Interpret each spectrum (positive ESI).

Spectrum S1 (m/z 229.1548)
229.1546(100%) = C11H21N2O3+ precursor|142.0864(15%) = C7H12NO2+ loss of C4H9NO|132.0657(6%) = C5H10NO3+ loss of C6H11N|114.0661(4%)|116.0710(3%) = C5H10NO2+ loss of C6H11NO|154.0864(2%) = C8H12NO2+ loss of C3H9NO|124.0760(2%) = C7H10NO+ loss of C4H11NO2|166.0977(2%)|170.0813(1%) = C8H12NO3+ loss of C3H9N|114.0549(1%) = C5H8NO2+ loss of C6H13NO
What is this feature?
Ion C11H21N2O3+, likely [M+H]+ of C11H20N2O3; structure open. Estimated probability 0.85. tR 21 s.

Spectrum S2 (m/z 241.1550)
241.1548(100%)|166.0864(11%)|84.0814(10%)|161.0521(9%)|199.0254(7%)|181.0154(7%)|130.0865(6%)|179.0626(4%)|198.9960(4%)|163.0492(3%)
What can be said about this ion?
Ion formula probably C12H21N2O3+. tR 22 s.

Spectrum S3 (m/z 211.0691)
211.0692(100%) = C7H12N2NaO4+ precursor|194.0428(31%) = C7H9NNaO4+ loss of NH3|168.9464(15%)|151.0586(11%)|150.9359(8%)|152.0321(6%) = C5H7NNaO3+ loss of C2H5NO|169.0584(5%) = C5H10N2NaO3+ loss of C2H2O|96.0449(5%) = C5H6NO+ loss of C2H6NNaO3|151.0479(4%) = C5H8N2NaO2+ loss of C2H4O2|123.0532(4%) = C4H8N2NaO+ loss of C3H4O3
What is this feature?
Ion formula probably C7H12N2NaO4+. Estimated probability 0.86. tR 22 s.

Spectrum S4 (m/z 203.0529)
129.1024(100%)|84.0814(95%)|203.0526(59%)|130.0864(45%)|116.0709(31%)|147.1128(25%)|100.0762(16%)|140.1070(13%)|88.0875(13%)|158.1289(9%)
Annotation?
No confident match or formula. tR 23 s.

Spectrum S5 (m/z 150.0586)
104.0531(100%) = C4H10NS+ loss of CH2O2|133.0317(78%) = C5H9O2S+ loss of NH3|102.0553(28%) = C4H8NO2+ loss of CH4S|86.0605(26%) = C4H8NO+ loss of CH4OS|150.0579(15%) = C5H12NO2S+ precursor|87.0268(10%) = C4H7S+ loss of CH5NO2|105.0007(3%)|85.0289(2%)|84.0449(2%)|105.0370(2%)
What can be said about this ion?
Likely Methionine, CSCCC(N)C(=O)O (C5H11NO2S, [M+H]+). Class: Carboxylic acids and derivatives. Estimated probability 0.90. tR 25 s.
Candidates for C5H11NO2S [M+H]+, with the chance of each: Methionine, CSCCC(N)C(=O)O (0.90); none of these (0.10)

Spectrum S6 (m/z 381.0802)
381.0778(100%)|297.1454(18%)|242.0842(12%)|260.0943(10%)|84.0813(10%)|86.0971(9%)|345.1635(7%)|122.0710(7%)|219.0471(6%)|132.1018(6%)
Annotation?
Fragments with one fitting formula: 122.0710 C6H8N3+, 86.0971 C5H12N+, 84.0813 C5H10N+. tR 26 s.

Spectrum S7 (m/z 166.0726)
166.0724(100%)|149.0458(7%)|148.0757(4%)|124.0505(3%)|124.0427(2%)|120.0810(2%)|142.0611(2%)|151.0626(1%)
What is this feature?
Ion C6H8N5O+, likely [M+H]+ of C6H7N5O; structure open. tR 26 s.

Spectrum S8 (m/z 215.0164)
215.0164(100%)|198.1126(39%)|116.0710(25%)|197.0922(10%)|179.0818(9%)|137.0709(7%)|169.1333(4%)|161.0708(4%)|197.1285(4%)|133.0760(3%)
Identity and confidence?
Ion formula probably C6H8NaO7+. Another ion of the same compound would help confirm this. tR 27 s.

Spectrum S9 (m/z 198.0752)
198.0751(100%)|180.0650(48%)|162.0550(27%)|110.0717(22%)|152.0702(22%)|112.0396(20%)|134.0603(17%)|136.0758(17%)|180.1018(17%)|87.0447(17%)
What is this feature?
Mass differences fit H2O to 180.0650, 2 H2O to 162.0550, CH2O2 to 152.0702, CH2O2 + H2O to 134.0603. Fragments with one fitting formula: 136.0758 C8H10NO+, 112.0396 C5H6NO2+, 87.0447 C4H7O2+. tR 28 s.

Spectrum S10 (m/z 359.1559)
359.1565(100%) = C14H23N4O7+ precursor|269.1243(68%) = C11H17N4O4+ loss of C3H6O3|341.1455(34%) = C14H21N4O6+ loss of H2O|311.1351(32%) = C13H19N4O5+ loss of CH4O2|164.0821(28%) = C8H10N3O+ loss of C6H13NO6|116.0710(22%) = C5H10NO2+|158.0814(19%) = C7H12NO3+|236.1034(13%) = C11H14N3O3+ loss of C3H9NO4|84.0815(11%) = C5H10N+|269.1850(9%)
What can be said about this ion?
Ion formula probably C14H23N4O7+. Estimated probability 0.52. tR 31 s.
Candidates for C14H22N4O7 [M+H]+, with the chance of each: CC(=O)NC(CCCN=C1N=C(CC(O)C(O)CO)C(=O)N1)C(=O)O (in silico) (0.11); none of these (0.89)

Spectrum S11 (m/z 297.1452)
297.1449(100%) = C14H21N2O5+ precursor|122.0716(37%)|84.0814(31%) = C5H10N+|130.0865(23%) = C6H12NO2+ loss of C8H9NO3|279.1338(21%) = C14H19N2O4+ loss of H2O|126.0552(15%) = C6H8NO2+ loss of C8H13NO3|126.0916(14%) = C7H12NO+ loss of C7H9NO4|237.1233(11%) = C12H17N2O3+ loss of C2H4O2|136.0758(10%) = C8H10NO+ loss of C6H11NO4|134.0272(7%)
Best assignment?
Ion formula probably C14H21N2O5+. This scan alone may not settle the call. Estimated probability 0.66. tR 33 s.

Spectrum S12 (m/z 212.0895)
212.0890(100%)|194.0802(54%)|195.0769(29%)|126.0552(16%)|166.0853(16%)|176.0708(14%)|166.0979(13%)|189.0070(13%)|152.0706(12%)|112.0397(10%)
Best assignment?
The ion is C8H15NNaO4+. Another ion of the same compound would help confirm this. tR 35 s.

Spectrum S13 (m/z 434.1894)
434.1892(100%) = C17H32N5O4S2+ precursor|169.0973(24%) = C8H13N2O2+|201.0692(16%) = C8H13N2O2S+|323.1572(11%) = C12H27N4O2S2+ loss of C5H5NO2|127.0868(10%) = C6H11N2O+|416.1827(7%)|306.1307(5%) = C12H24N3O2S2+ loss of C5H8N2O2|272.1424(4%) = C12H22N3O2S+ loss of C5H10N2O2S|392.1779(4%) = C15H30N5O3S2+ loss of C2H2O|257.1968(3%) = C12H25N4O2+ loss of C5H7NO2S2
Annotation?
Ion C17H32N5O4S2+, likely [M+H]+ of C17H31N5O4S2; structure open. Class: Carboxylic acids and derivatives. Estimated probability 0.85. tR 36 s.

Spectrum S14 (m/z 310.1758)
213.1234(100%) = C10H17N2O3+ loss of C5H7NO|310.1754(60%) = C15H24N3O4+ precursor|126.0552(21%) = C6H8NO2+ loss of C9H16N2O2|116.0710(20%) = C5H10NO2+ loss of C10H14N2O2|114.0666(18%) = C4H8N3O+ loss of C11H16O3|98.0606(16%) = C5H8NO+|195.1128(16%) = C10H15N2O2+ loss of C5H9NO2|167.1177(5%) = C9H15N2O+ loss of C6H9NO3|130.0501(5%) = C5H8NO3+ loss of C10H16N2O|131.0703(4%)
Identity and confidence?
Likely Pro-Pro-Pro, O=C(O)C1CCCN1C(=O)C1CCCN1C(=O)C1CCCN1 or a close isomer (C15H23N3O4, [M+H]+). Estimated probability 0.72. tR 38 s.
Candidates for C15H23N3O4 [M+H]+, with the chance of each: Pro-Pro-Pro, O=C(O)C1CCCN1C(=O)C1CCCN1C(=O)C1CCCN1 (0.72); none of these (0.28)

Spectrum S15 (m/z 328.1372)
310.1286(100%) = C15H20NO6+ loss of H2O|292.1181(59%) = C15H18NO5+ loss of 2 H2O|264.1233(48%) = C14H18NO4+ loss of CH2O2 + H2O|166.0864(44%) = C9H12NO2+ loss of C6H10O5|120.0811(41%) = C8H10N+|132.0810(30%) = C9H10N+ loss of C6H12O7|178.0864(17%) = C10H12NO2+ loss of C5H10O5|328.1404(15%) = C15H22NO7+ precursor|268.1541(14%)|152.1070(14%) = C9H14NO+ loss of C6H8O6
Identity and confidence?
Ion C15H22NO7+, likely [M+H]+ of C15H21NO7; structure open. Estimated probability 0.71. tR 45 s.

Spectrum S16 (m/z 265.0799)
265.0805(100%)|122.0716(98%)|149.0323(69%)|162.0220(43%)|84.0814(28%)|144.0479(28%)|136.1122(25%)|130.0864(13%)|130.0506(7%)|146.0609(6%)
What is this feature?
The ion is C10H14N2NaO5+. This scan alone may not settle the call. tR 47 s.

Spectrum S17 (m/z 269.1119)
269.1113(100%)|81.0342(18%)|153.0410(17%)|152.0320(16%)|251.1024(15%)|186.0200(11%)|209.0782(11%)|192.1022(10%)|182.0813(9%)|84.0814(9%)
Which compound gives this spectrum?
Mass differences fit H2O to 251.1024. Fragments with one fitting formula: 84.0814 C5H10N+, 81.0342 C5H5O+. tR 48 s.

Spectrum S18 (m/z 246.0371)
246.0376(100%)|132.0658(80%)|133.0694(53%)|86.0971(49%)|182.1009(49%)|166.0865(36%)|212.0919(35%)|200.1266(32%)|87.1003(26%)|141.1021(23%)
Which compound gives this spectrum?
The ion is C10H9NNaO5+. Another ion of the same compound would help confirm this. Much of the strong signal is not assigned to this ion. tR 52 s.

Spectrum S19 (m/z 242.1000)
242.1000(100%) = C9H17NNaO5+ precursor|210.1239(12%)|114.0666(12%)|224.0898(10%) = C9H15NNaO4+ loss of H2O|153.0523(8%) = C6H10NaO3+ loss of C3H7NO2|112.0373(8%) = C3H7NNaO2+ loss of C6H10O3|182.0807(3%) = C9H12NO3+ loss of H5NaO2|196.0607(2%)|196.0960(2%)|97.0653(1%) = C6H9O+ loss of C3H8NNaO4
Best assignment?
The ion is C9H17NNaO5+. Class: Organooxygen compounds. Estimated probability 0.99. tR 56 s.

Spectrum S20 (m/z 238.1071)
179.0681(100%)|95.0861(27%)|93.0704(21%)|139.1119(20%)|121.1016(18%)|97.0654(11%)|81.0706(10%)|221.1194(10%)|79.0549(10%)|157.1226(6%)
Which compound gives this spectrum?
Ion formula probably C12H16NO4+. Much of the strong signal is not assigned to this ion. tR 68 s.

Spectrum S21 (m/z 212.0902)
212.0901(100%) = C8H15NNaO4+ precursor|194.0795(35%) = C8H13NNaO3+ loss of H2O|184.0970(32%)|137.0575(26%) = C6H10NaO2+ loss of C2H5NO2|98.0218(12%) = C2H5NNaO2+ loss of C6H10O2|138.0914(9%) = C8H12NO+ loss of H3NaO3|166.0862(8%)|114.0666(8%)|126.0552(7%) = C6H8NO2+ loss of C2H7NaO2|140.0707(6%) = C7H10NO2+ loss of CH5NaO2
Best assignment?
Ion C8H15NNaO4+, likely [M+Na]+ of C8H15NO4; structure open. Another ion of the same compound would help confirm this. Estimated probability 0.73. tR 72 s.

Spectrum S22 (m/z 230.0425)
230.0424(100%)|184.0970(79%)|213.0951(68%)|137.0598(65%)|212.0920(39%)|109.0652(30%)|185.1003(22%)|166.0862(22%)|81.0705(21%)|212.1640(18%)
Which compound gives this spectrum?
Ion formula probably C10H9NNaO4+. Another ion of the same compound would help confirm this. tR 79 s.

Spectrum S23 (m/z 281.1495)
281.1497(100%) = C14H21N2O4+ precursor|123.0794(67%)|264.1232(54%) = C14H18NO4+ loss of NH3|136.0759(31%) = C8H10NO+ loss of C6H11NO3|100.0762(30%) = C5H10NO+ loss of C9H11NO3|165.0549(25%) = C9H9O3+ loss of C5H12N2O|122.0715(25%)|221.0912(21%)|182.0815(17%) = C9H12NO3+ loss of C5H9NO|218.1177(16%) = C13H16NO2+ loss of CH5NO2
What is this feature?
The ion is C14H21N2O4+. Class: Carboxylic acids and derivatives. Estimated probability 0.98. tR 82 s.

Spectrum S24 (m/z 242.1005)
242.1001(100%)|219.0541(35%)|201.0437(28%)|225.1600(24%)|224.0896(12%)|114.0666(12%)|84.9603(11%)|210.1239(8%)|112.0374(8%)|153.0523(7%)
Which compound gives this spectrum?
Ion formula probably C9H17NNaO5+. This scan alone may not settle the call. tR 84 s.

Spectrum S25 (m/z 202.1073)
156.1385(100%)|132.9697(64%)|184.0970(60%) = C9H14NO3+ loss of H2O|81.0706(44%) = C6H9+ loss of C3H7NO4|116.9750(31%)|76.0400(31%) = C2H6NO2+ loss of C7H10O2|202.1094(30%) = C9H16NO4+ precursor|178.9753(27%)|116.0710(25%) = C5H10NO2+ loss of C4H6O2|150.9801(25%)
Which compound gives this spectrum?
The ion is C9H16NO4+. Estimated probability 1.00. tR 89 s.

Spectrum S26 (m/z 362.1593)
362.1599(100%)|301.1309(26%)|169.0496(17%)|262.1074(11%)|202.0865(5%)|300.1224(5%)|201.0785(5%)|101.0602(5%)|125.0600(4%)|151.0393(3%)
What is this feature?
Candidate ion formulas, none certain: C19H24NO6+ 0.61. Assuming C19H24NO6+: fragments: 262.1074 C14H16NO4+, 202.0865 C12H12NO2+, 169.0496 C8H9O4+, 151.0393 C8H7O3+, 125.0600 C7H9O2+, 101.0602 C5H9O2+. tR 89 s.

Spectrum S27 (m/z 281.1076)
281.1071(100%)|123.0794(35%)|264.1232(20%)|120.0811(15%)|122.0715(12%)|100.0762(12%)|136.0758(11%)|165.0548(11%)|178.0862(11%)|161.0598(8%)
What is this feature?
Fragments with one fitting formula: 136.0758 C8H10NO+, 122.0715 C6H8N3+, 120.0811 C8H10N+, 100.0762 C5H10NO+. tR 89 s.

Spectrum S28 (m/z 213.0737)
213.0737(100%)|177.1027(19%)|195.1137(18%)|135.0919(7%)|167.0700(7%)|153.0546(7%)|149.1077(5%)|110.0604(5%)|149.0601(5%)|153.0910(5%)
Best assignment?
Fragments with one fitting formula: 110.0604 C6H8NO+. tR 92 s.

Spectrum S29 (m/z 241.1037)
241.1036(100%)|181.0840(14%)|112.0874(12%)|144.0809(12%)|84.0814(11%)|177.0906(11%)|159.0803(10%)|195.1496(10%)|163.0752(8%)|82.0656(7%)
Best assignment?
Mass differences fit C2H4O2 to 181.0840. Fragments with one fitting formula: 112.0874 C5H10N3+. tR 92 s.

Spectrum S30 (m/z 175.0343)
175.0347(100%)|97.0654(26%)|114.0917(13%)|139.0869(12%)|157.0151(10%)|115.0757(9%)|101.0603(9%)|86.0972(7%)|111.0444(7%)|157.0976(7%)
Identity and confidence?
Reads as inorganic or metal-containing ion. This scan alone may not settle the call. Estimated probability 0.78. tR 94 s.

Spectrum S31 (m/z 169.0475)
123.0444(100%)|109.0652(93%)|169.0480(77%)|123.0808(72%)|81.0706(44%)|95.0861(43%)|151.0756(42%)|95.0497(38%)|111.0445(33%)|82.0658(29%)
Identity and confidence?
Ion formula probably C6H10NaO4+. This spectrum alone may not be enough to confirm it. tR 96 s.

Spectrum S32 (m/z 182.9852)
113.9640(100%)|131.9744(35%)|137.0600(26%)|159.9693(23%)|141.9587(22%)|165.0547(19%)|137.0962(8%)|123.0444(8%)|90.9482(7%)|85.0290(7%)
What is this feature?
Reads as inorganic or metal-containing ion. This scan alone may not settle the call. Estimated probability 0.78. tR 97 s.

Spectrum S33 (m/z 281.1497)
281.1496(100%) = C14H21N2O4+ precursor|264.1231(83%) = C14H18NO4+ loss of NH3|100.0762(44%) = C5H10NO+ loss of C9H11NO3|165.0548(42%) = C9H9O3+ loss of C5H12N2O|136.0759(27%) = C8H10NO+ loss of C6H11NO3|182.0812(24%) = C9H12NO3+ loss of C5H9NO|218.1176(23%) = C13H16NO2+ loss of CH5NO2|156.0421(19%) = C7H8O4+•|178.0863(14%) = C10H12NO2+ loss of C4H9NO2|123.0793(14%)
Annotation?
[M+H]+ of C14H20N2O4; best candidate, uncertain: 2-(5-aminopentanoylamino)-3-(4-hydroxyphenyl)propanoic acid, NCCCCC(=O)NC(Cc1ccc(O)cc1)C(=O)O. Class: Carboxylic acids and derivatives. Estimated probability 0.60. tR 109 s.
Candidates for C14H20N2O4 [M+H]+, with the chance of each: 2-(5-aminopentanoylamino)-3-(4-hydroxyphenyl)propanoic acid, NCCCCC(=O)NC(Cc1ccc(O)cc1)C(=O)O (0.60); none of these (0.40)

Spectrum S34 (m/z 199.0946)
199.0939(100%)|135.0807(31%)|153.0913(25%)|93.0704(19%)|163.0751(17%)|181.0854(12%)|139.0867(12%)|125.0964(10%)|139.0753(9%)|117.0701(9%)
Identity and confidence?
Mass differences fit H2O to 181.0854. Fragments with one fitting formula: 139.0867 C7H11N2O+. tR 110 s.

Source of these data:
Source: Mus musculus
MS platform: Q Exactive
Preparation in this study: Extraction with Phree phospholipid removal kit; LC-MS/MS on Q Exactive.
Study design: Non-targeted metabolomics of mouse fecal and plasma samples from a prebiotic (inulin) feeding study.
Treatment: inulin prebiotic
Extract: Phree phospholipid removal kit
Dataset: Plasma and Fecal Samples
Tags: metabolomics, plasma
